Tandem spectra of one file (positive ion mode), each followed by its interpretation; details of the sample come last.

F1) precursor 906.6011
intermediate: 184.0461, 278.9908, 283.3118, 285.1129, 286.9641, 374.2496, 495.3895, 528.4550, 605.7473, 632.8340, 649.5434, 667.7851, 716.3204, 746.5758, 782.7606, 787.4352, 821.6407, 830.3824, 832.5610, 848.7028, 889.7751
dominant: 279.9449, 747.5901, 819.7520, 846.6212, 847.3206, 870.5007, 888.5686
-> Ion formula probably C47H87NO13P+. What was isolated is the M+2 isotope of that ion. Retention time: 17.4 min.

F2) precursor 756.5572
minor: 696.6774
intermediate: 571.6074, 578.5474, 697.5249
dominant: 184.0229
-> Ion formula probably C42H79NO8P+. Retention time: 17.5 min.

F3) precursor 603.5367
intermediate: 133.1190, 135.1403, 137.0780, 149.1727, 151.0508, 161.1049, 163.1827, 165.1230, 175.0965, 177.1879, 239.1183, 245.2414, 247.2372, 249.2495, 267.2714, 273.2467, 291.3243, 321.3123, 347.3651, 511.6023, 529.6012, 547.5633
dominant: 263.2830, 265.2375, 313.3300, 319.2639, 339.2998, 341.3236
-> Ion formula probably C39H71O4+. Some main peaks are unassigned, so the spectrum may be mixed. Retention time: 17.6 min.

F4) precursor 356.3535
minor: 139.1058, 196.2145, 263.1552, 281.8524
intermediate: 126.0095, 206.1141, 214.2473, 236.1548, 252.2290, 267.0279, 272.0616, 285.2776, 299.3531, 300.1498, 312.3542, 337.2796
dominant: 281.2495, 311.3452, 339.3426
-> Ion formula probably C22H46NO2+. Some main peaks are unassigned, so the spectrum may be mixed. Retention time: 17.7 min.

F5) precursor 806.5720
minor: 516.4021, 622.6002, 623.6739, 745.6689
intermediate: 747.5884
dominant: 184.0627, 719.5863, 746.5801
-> Ion formula probably C46H81NO8P+. Some main peaks are unassigned, so the spectrum may be mixed. Retention time: 17.8 min.

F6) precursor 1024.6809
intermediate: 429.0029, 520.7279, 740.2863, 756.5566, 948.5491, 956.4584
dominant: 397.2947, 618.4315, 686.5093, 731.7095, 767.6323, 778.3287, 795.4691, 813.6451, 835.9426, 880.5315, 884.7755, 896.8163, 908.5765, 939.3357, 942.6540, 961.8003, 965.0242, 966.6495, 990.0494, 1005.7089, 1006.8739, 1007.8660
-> Ion formula probably C52H98NO18+. This scan alone may not settle the call. Retention time: 17.8 min.

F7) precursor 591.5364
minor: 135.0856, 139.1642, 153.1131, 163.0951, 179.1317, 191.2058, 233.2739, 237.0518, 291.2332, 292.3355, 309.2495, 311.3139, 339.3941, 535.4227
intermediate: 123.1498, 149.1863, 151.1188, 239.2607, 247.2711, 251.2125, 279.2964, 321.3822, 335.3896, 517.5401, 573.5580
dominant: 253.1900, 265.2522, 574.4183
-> Ion formula probably C38H71O4+. Some main peaks are unassigned, so the spectrum may be mixed. Retention time: 17.9 min.

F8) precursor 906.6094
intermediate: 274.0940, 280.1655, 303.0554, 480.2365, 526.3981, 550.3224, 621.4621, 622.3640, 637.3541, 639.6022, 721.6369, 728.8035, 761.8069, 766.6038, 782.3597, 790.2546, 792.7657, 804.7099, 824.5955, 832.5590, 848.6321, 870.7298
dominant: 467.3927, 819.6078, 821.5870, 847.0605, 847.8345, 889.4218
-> Ion formula probably C47H89NO13P+. This scan alone may not settle the call. Retention time: 17.9 min.

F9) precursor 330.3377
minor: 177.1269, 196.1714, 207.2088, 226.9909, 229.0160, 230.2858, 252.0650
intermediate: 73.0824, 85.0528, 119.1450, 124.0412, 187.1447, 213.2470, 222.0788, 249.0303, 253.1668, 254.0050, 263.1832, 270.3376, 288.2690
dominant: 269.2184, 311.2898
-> Ion formula probably C20H44NO2+. Some main peaks are unassigned, so the spectrum may be mixed. Retention time: 17.9 min.

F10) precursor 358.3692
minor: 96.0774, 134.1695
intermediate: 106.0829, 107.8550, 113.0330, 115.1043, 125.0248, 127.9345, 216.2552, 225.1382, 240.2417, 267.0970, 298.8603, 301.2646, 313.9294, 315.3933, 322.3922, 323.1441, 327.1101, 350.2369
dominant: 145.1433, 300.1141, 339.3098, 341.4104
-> Ion formula probably C22H48NO2+. Retention time: 18.0 min.

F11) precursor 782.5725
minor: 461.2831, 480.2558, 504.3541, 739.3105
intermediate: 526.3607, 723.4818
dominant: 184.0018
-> Tentatively the lipid PC 36:4 (C44H80NO8P, [M+H]+). (p = 0.59). Retention time: 18.0 min.
Peak assignments: 184.0018 = C3H7NO6P+

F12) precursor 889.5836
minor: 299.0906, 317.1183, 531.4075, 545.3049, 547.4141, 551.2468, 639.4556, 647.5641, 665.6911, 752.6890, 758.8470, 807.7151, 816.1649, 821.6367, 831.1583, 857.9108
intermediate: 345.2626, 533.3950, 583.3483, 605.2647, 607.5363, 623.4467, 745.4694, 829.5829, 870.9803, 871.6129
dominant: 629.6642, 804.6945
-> Ion formula probably C47H86O13P+. This scan alone may not settle the call. Retention time: 18.0 min.

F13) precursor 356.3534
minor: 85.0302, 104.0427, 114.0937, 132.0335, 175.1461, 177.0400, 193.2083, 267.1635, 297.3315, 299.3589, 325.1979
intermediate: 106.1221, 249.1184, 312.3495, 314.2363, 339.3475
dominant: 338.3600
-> Ion formula probably C22H46NO2+. Some main peaks are unassigned, so the spectrum may be mixed. Retention time: 18.1 min.

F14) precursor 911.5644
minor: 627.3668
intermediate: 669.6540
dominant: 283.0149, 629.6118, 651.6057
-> C47H85NaO13P+; most likely C47H85O13P as [M+Na]+. No structure assigned. This scan alone may not settle the call. (p = 0.76). Retention time: 18.1 min.
Peak assignments: 629.6118 = C39H81O5+; 651.6057 = C43H80NaO2+

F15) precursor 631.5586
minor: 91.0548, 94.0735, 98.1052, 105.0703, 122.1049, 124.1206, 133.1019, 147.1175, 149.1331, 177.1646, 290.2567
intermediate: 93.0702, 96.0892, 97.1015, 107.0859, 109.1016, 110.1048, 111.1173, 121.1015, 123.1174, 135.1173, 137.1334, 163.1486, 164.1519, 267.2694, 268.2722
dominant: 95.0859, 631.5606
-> By mass alone: 163.1486 C12H19+, 149.1331 C11H17+, 147.1175 C11H15+, 137.1334 C10H17+, 135.1173 C10H15+, 133.1019 C10H13+, 123.1174 C9H15+, 121.1015 C9H13+, 111.1173 C8H15+, 109.1016 C8H13+, 107.0859 C8H11+, 105.0703 C8H9+, 97.1015 C7H13+, 95.0859 C7H11+, 93.0702 C7H9+, 91.0548 C7H7+. Possible markers: 91.0548 (benzyl or tropylium). Formula candidates: C43H71N2O+ (75% of fragment height). Retention time: 18.1 min.

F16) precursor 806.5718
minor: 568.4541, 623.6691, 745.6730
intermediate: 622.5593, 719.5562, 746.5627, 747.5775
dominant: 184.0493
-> Ion formula probably C46H81NO8P+. This scan alone may not settle the call. (p = 0.79). Retention time: 18.2 min.
Peak assignments: 622.5593 = C42H72NO2+ (C4H9O6P lost); 746.5627 = C45H79O6P+•

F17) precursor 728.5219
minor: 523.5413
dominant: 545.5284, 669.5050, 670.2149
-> Composition C38H76NNaO8P+; not identified further. This scan alone may not settle the call. Retention time: 18.3 min.

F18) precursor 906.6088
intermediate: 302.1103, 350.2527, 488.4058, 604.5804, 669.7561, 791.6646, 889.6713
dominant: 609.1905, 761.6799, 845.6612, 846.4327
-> Ion formula probably C47H89NO13P+. Another ion of the same compound would help confirm this. Some main peaks are unassigned, so the spectrum may be mixed. Retention time: 18.6 min.

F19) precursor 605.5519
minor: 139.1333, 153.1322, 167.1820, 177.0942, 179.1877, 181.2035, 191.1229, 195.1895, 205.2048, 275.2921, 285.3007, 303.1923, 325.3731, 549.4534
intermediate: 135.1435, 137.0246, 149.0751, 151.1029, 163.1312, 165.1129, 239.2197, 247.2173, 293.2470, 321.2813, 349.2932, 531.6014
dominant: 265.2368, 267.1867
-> Ion formula probably C39H73O4+. This scan alone may not settle the call. Some main peaks are unassigned, so the spectrum may be mixed. Retention time: 18.7 min.

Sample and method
Organism or sample type: Homo sapiens
MS platform: LTQ Orbitrap Velos
Material: cells
Time: 48 h
Strain: HEK293T
Treatment: viral protein NSP9 plasmid
Title: A global lipid map reveals host dependency factors conserved across SARS-CoV-2 variants
Keywords: SARS-CoV-2, coronavirus, COVID-19, lipidomics, triacylglycerol, lipid droplets
